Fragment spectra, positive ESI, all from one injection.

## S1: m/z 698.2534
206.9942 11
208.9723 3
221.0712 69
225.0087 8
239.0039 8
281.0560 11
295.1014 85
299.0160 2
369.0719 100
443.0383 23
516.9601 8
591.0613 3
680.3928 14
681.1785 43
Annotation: Reads as siloxane background ion. This scan alone may not settle the call. Confidence 0.93. tR 1381 s.

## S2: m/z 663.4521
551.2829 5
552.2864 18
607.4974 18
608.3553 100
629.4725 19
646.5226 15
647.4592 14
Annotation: Ion formula C42H64O4P+; adduct and structure open. This scan alone may not settle the call. Much of the strong signal is not assigned to this ion. tR 1416 s.

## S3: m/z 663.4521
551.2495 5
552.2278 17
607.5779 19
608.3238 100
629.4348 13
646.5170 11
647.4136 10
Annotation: Ion formula C42H64O4P+; adduct and structure open. This scan alone may not settle the call. Much of the strong signal is not assigned to this ion. tR 1384 s.

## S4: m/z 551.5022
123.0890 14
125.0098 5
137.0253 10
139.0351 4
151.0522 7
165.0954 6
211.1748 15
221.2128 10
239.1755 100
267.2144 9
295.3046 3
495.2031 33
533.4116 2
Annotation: Ion formula C35H67O4+; adduct and structure open. This scan alone may not settle the call. tR 1388 s.

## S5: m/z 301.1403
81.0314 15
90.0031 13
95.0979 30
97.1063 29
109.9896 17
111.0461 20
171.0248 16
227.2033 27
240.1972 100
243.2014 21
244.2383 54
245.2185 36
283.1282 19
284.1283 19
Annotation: Tentative composition C16H22NaO4+. This ion alone may not settle the call. tR 1366 s.

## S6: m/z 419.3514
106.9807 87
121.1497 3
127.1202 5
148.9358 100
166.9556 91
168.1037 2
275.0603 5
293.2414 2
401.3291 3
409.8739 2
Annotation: Tentative composition C27H47O3+. This scan alone may not settle the call. Much of the strong signal is not assigned to this ion. tR 1396 s.

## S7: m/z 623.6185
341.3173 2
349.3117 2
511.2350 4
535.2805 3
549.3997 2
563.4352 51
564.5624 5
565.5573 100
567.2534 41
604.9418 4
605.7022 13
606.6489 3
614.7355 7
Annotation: Reads as inorganic or metal-containing ion. This scan alone may not settle the call. Confidence 0.78. tR 1370 s.

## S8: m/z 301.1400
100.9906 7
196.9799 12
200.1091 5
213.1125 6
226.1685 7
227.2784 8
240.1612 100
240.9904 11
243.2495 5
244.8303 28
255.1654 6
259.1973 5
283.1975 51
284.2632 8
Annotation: Tentative composition C16H22NaO4+. This ion alone may not settle the call. tR 1389 s.

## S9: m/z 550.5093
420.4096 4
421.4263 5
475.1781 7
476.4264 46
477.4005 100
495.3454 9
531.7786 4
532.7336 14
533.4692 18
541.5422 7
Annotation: Ion formula C35H66NO3+; adduct and structure open. What was isolated is the M+2 isotope of that ion. tR 1399 s.

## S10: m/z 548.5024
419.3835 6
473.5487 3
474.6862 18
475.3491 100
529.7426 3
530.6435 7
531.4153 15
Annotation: Ion formula C35H66NO3+; adduct and structure open. This scan alone may not settle the call. Much of the strong signal is not assigned to this ion. tR 1403 s.

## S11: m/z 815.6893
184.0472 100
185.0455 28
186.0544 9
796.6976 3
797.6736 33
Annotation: Tentative composition C47H94N2O6P+. What was isolated is the M+2 isotope of that ion. tR 1390 s.

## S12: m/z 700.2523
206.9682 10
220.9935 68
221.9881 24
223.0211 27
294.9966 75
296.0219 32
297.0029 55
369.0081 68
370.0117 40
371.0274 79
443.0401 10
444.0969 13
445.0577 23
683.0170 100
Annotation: Reads as siloxane background ion. This scan alone may not settle the call. Confidence 0.93. tR 1384 s.

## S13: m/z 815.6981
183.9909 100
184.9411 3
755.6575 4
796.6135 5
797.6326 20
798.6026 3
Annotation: Ion formula C47H96N2O6P+; adduct and structure open. This scan alone may not settle the call. tR 1413 s.

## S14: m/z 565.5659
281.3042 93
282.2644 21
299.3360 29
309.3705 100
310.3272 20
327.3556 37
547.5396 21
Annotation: Ion formula C36H73N2O2+; adduct and structure open. This scan alone may not settle the call. Much of the strong signal is not assigned to this ion. tR 1366 s.

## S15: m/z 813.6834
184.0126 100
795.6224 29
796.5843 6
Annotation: Tentatively the lipid SM 42:2;O2 (C47H93N2O6P, [M+H]+). This ion alone may not settle the call. Confidence 0.64. tR 1406 s.

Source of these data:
Source: Homo sapiens
Instrument: LTQ Velos ETD
Run details: material: cerebrospinal fluid; method: lipidomics LC-MS/MS positive mode; clinical group: undiagnosed disease patient or family member
Dataset: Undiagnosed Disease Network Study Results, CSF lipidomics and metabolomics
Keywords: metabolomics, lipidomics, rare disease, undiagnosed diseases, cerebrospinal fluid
